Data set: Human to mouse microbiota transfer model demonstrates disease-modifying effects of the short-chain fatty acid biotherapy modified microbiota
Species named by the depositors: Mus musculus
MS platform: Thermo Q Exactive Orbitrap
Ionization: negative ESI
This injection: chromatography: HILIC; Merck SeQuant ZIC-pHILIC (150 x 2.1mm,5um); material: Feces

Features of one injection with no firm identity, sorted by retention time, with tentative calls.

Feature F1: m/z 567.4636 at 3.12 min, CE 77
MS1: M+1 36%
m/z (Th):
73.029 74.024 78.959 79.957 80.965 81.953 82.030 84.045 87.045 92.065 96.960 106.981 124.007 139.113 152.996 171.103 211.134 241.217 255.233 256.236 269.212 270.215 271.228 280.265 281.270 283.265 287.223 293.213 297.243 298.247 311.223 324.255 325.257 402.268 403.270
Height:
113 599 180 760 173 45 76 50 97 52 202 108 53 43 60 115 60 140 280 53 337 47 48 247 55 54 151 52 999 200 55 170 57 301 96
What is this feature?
Small ions: 171.103 C9H15O3-, 87.045 C4H7O2-, 84.045 C4H6NO-, 82.030 C4H4NO-, 74.024 C2H4NO2-, 73.029 C3H5O2-. No confident formula. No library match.

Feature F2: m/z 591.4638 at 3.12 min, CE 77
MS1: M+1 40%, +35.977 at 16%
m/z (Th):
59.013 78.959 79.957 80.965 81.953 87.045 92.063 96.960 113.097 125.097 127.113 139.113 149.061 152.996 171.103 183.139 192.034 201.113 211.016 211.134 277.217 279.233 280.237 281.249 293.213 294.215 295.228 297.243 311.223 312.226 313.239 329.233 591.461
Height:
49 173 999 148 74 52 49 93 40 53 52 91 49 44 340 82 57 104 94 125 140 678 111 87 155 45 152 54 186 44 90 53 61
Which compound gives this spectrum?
Tentative composition C36H63O6-. The call may need more than this one scan.
Assigned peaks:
59.013 C2H3O2-
87.045 C4H7O2-
113.097 C7H13O-
125.097 C8H13O-
127.113 C8H15O-
139.113 C9H15O-
149.061 C9H9O2-
171.103 C9H15O3-
183.139 C11H19O2-
201.113 C10H17O4-
211.134 C12H19O3-
277.217 C18H29O2-
279.233 C18H31O2-
281.249 C18H33O2-
293.213 C18H29O3-
295.228 C18H31O3-
297.243 C18H33O3-
311.223 C18H31O4-
313.239 C18H33O4-
329.233 C18H33O5-
591.461 C36H63O6- precursor

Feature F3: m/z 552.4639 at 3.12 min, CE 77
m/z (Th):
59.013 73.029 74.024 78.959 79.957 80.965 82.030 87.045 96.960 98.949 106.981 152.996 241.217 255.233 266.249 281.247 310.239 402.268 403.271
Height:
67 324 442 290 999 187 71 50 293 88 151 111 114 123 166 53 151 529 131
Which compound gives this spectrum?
Small ions: 82.030 C4H4NO-, 74.024 C2H4NO2-, 73.029 C3H5O2-, 59.013 C2H3O2-. No confident formula. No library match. The spectrum may be mixed.
